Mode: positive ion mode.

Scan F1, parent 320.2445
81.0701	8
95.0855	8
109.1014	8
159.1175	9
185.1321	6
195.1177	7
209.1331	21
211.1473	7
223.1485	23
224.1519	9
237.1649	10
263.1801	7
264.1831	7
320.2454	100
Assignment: Losses from the precursor: C4H8 to 264.1831. Fragments with one fitting formula: 109.1014 C8H13+, 95.0855 C7H11+, 81.0701 C6H9+. tR 4.6 min.

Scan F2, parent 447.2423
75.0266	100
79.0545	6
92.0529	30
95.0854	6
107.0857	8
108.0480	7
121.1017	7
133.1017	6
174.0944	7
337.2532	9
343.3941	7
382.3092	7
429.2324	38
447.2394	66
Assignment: Losses from the precursor: H2O to 429.2324. Fragments with one fitting formula: 133.1017 C10H13+, 121.1017 C9H13+, 107.0857 C8H11+. Tentative formulas, best first: C23H35N4O3S+ 0.23. tR 4.6 min.

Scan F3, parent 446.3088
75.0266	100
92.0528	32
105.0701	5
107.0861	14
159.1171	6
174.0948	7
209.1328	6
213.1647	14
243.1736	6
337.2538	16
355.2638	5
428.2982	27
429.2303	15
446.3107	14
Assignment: Losses from the precursor: H2O to 428.2982. Best ion formula, uncertain: C27H44NO2S+. Confidence 0.51. tR 4.6 min.
Chance of each structure for C27H45NO3S [M+H-H2O]+: CSCCNC(=O)CCC(C)C1CCC2C3C(=O)CC4CC(O)CCC4(C)C3CCC12C (in silico), p=0.14; other, p=0.86

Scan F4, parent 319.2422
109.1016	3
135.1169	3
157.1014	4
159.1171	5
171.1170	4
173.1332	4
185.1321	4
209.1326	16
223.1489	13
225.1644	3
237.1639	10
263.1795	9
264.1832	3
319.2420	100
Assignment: Losses from the precursor: C4H8 to 263.1795. Best ion formula, uncertain: C24H31+. A better scan would help confirm this. Confidence 0.74. tR 4.6 min.

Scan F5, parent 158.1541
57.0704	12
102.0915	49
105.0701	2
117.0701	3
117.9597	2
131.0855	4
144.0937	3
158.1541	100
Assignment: Losses from the precursor: C4H8 to 102.0915. C9H20NO+; most likely C9H19NO as [M+H]+. No structure assigned. A better scan would help confirm this. Confidence 0.93. tR 4.6 min.

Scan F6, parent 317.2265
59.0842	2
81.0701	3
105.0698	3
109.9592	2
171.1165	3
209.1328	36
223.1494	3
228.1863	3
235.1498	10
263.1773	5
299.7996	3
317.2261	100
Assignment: Best ion formula, uncertain: C24H29+. Confidence 0.83. tR 4.6 min.

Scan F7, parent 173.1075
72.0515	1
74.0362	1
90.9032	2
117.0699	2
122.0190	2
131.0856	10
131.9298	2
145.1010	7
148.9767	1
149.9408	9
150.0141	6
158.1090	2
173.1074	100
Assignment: The ion is C11H13N2+. A better scan would help confirm this. tR 4.7 min.

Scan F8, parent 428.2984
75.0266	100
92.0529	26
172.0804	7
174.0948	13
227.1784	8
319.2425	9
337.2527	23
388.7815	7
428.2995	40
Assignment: Best ion formula, uncertain: C27H42NOS+. Another ion of the same compound would help confirm this. Confidence 0.62. tR 4.7 min.

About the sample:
Species: Rattus
Acquired on: Q Exactive
Preparation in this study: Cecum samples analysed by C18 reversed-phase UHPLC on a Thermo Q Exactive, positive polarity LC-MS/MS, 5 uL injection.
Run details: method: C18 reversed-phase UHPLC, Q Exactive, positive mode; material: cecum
Study: SEED - Rat Cecum
